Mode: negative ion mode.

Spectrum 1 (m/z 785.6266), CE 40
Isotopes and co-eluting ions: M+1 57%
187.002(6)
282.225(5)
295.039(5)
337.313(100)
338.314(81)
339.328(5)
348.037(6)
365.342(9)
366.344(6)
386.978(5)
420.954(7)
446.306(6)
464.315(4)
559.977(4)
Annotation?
Best ion formula, uncertain: C45H87NO7P-. The selected precursor is its M+1 isotope peak. RT 958 s.

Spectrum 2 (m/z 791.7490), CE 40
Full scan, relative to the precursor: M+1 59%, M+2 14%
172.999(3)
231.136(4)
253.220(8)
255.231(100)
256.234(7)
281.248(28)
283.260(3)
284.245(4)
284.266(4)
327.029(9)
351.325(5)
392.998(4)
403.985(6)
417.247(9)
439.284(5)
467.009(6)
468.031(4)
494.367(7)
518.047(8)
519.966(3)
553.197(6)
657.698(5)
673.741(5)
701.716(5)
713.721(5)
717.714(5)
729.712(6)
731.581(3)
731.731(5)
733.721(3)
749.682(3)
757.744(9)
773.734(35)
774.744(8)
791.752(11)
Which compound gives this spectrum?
Best ion formula, uncertain: C51H99O5-. RT 927 s.

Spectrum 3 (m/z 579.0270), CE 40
108.007(91)
176.993(48)
196.981(42)
200.968(47)
207.003(45)
211.989(56)
237.014(62) = C9H5N2O6-
265.253(61)
266.995(54)
274.984(51)
287.011(60) = C14H8O5P-
299.017(98) = C8H12O10P-
303.266(44)
307.974(42)
315.000(53)
319.988(48)
323.977(36)
325.995(37)
326.987(86)
329.007(65) = C12H10O9P-
334.999(34)
340.981(84) = C9H11O10P2-
345.011(50) = C11H10N2O9P-
346.991(56) = C10H8N2O10P-
349.014(44)
350.987(39)
355.015(61) = C10H11O14-
366.998(47)
368.994(73)
372.985(91)
392.062(43) = C13H17N2O10P-•
398.011(41)
412.988(49) = C8H15O15P2-
425.681(41)
435.810(100)
503.518(41)
Identity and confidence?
Best ion formula, uncertain: C15H21N2O18P2-. (p = 0.85). RT 1035 s.
Candidates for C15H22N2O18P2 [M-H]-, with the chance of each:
  Uridine 5'-diphosphoglucuronic acid, O=C(O)C1OC(OP(=O)(O)OP(=O)(O)OCC2OC(n3ccc(=O)[nH]c3=O)C(O)C2O)C(O)C(O)C1O 0.24
  not listed 0.76

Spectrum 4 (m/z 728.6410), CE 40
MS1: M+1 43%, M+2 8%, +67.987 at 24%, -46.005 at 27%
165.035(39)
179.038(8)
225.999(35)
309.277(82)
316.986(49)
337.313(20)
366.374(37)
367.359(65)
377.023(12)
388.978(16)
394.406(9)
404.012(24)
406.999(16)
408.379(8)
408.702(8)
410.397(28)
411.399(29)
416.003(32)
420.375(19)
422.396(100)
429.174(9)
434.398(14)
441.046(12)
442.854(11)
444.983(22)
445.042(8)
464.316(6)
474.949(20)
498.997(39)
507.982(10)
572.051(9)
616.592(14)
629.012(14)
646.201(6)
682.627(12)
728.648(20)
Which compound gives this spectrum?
Best ion formula, uncertain: C43H86NO7-. RT 916 s.

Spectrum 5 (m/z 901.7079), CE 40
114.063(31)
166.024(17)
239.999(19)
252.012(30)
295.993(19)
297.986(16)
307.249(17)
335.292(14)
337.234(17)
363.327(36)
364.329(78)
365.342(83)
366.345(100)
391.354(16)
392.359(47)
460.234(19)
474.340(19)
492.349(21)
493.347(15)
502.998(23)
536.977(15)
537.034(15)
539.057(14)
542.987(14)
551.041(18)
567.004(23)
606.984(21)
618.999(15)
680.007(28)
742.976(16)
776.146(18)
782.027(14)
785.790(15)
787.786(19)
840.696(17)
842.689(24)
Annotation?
Best ion formula, uncertain: C51H99NO9P-. The selected precursor is its M+1 isotope peak. The spectrum may be mixed. RT 1033 s.

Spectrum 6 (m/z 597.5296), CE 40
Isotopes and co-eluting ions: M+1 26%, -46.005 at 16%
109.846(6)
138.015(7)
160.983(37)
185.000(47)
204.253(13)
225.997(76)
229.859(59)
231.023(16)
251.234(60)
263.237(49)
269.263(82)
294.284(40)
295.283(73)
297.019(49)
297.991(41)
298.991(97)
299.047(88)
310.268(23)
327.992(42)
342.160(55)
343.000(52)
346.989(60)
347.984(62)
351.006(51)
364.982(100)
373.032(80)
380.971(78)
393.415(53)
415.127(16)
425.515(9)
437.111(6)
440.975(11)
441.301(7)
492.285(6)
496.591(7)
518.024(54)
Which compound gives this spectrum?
The ion is C36H70NO5-. The selected precursor is its M+1 isotope peak. RT 915 s.

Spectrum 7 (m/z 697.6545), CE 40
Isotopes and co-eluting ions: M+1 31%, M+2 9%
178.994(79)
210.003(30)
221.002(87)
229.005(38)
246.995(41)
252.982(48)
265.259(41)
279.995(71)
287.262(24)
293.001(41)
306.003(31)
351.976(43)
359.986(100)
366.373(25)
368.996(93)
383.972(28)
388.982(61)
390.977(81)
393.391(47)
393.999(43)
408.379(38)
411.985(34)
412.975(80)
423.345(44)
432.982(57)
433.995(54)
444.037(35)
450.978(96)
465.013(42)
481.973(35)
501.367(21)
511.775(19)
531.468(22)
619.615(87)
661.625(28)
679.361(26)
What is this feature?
Best ion formula, uncertain: C43H86NO5-. The selected precursor is its M+1 isotope peak. RT 970 s.

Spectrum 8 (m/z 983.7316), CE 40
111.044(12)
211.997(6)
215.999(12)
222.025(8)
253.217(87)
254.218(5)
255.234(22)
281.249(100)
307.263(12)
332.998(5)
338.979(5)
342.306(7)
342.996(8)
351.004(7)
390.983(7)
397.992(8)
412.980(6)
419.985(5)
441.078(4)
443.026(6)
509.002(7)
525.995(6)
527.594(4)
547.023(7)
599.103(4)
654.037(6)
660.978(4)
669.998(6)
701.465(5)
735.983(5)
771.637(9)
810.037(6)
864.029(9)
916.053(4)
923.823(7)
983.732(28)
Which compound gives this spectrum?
Best ion formula, uncertain: C56H104O11P-. The spectrum may be mixed. RT 948 s.

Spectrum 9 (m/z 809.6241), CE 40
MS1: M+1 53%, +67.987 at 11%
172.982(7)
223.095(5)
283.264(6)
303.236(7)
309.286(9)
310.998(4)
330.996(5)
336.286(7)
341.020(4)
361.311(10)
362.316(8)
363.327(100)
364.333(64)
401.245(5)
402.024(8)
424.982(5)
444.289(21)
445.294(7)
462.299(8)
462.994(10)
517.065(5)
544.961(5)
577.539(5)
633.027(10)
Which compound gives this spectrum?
Tentatively the lipid PE O-42:4 (C47H88NO7P, [M-H]-). The selected precursor is its M+1 isotope peak. (p = 0.64). RT 921 s.

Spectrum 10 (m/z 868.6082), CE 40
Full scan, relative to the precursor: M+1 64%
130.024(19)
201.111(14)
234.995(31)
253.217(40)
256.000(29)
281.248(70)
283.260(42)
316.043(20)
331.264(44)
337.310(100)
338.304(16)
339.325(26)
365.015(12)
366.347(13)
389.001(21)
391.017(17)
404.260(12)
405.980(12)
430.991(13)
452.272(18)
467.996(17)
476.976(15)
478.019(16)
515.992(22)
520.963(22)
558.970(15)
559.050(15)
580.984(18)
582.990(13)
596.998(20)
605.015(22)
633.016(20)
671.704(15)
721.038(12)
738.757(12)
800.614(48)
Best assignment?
Best ion formula, uncertain: C48H87NO10P-. RT 935 s.

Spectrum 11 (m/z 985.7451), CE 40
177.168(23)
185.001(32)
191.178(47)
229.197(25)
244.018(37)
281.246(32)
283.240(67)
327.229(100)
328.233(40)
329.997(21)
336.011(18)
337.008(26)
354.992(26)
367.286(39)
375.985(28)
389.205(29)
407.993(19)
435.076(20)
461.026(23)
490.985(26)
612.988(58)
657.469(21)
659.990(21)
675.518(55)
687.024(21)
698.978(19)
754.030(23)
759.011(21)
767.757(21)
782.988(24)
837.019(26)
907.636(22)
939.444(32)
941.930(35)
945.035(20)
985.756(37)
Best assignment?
Best ion formula, uncertain: C59H103NO8P-. The selected precursor is its M+1 isotope peak. The spectrum may be mixed. RT 942 s.

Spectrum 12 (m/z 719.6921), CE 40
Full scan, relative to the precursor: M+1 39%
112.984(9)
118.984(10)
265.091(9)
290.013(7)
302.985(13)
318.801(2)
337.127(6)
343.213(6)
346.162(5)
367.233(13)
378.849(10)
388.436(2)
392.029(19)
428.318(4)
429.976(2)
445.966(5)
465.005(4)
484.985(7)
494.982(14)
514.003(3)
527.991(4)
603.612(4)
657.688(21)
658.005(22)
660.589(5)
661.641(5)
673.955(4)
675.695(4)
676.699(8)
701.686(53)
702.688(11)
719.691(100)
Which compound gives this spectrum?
Best ion formula, uncertain: C47H91O4-. RT 912 s.

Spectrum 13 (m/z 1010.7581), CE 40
123.008(21)
185.000(10) = C7H6O4P-
191.012(12)
230.984(11)
253.207(13)
283.084(11) = C16H13NO4-•
283.242(65) = C21H31-
284.248(19)
291.011(11)
310.053(12)
327.232(100) = C22H31O2-
332.973(12)
383.049(18)
442.288(10)
480.998(9)
483.361(8)
493.994(18)
516.984(8)
521.015(13)
619.033(10)
631.016(12)
660.981(9)
666.996(10)
671.987(12)
700.527(14)
723.082(9)
746.993(20)
773.717(9) = C54H93O2-
791.021(10)
811.846(21)
827.052(15)
875.085(11)
892.054(8)
964.866(8)
991.072(9)
1010.763(25) = C61H105NO8P- precursor
Annotation?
Likely the lipid PE 56:8 (C61H106NO8P, [M-H]-). (p = 0.74) The spectrum may be mixed. RT 940 s.

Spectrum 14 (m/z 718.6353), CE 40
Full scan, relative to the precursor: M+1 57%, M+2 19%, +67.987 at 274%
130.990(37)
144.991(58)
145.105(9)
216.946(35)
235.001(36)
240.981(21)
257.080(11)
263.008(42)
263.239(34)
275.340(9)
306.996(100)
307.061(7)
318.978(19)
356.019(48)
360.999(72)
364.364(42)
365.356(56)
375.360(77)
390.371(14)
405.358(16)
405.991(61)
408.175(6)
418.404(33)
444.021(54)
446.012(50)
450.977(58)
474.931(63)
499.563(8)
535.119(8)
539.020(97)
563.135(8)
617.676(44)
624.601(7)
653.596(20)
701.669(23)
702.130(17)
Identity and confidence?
Best ion formula, uncertain: C45H84NO5-. A better scan would help confirm this. Some main peaks are unassigned, so the spectrum may be mixed. RT 926 s.

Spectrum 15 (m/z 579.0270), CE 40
120.053(42)
128.995(89) = CH6O5P-
142.989(26) = C5H4O3P-
146.988(61)
161.000(29) = C5H6O4P-
178.995(77) = C3H3N2O7-
195.019(24)
202.994(28) = C5H3N2O7-
227.011(48) = C9H8O5P-
234.999(35)
238.993(53)
250.986(40)
259.987(52) = C8H8NO5P2-
264.981(39) = C11H7O4P2-
275.969(75)
298.976(41)
300.988(57)
313.978(41)
317.001(36) = C6H10N2O11P-
318.982(73)
344.999(36)
346.993(46) = C8H13O11P2-
349.983(36)
355.057(36) = C11H19NO8P2-•
361.974(35) = C7H9NO14P-
362.986(90)
364.977(31)
366.999(34)
374.985(48)
376.992(33) = C8H13NO12P2-•
377.018(62) = C13H15O9P2-
394.986(79)
414.982(100)
435.990(27) = C13H11NO14P-
448.981(38)
561.521(38)
Best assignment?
Best ion formula, uncertain: C15H21N2O18P2-. (p = 0.85) The spectrum may be mixed. RT 1229 s.

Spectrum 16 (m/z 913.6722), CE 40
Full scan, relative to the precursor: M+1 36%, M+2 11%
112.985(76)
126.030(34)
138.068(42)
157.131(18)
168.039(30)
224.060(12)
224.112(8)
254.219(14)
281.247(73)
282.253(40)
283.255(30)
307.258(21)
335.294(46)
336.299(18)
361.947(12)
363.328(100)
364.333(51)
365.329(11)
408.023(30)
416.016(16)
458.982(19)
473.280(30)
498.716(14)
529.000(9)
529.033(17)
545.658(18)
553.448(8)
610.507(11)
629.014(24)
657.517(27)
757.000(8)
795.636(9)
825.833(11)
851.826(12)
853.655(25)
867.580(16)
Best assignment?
The ion is C51H95NO10P-. The selected precursor is its M+1 isotope peak. RT 915 s.

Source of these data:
Mass spectrometer: Agilent 6560 Ion Mobility
Run type: pooled QC
Method: negative mode, DDA, reversed phase lipidomics
Sample: chromatography: Reversed phase; Thermo Hypersil GOLD aQ (100 x 2.1mm,1.9um); material: Kidney
Title: Hypertonic stress promotes intracellular lipid accumulation via glutamine anaplerosis
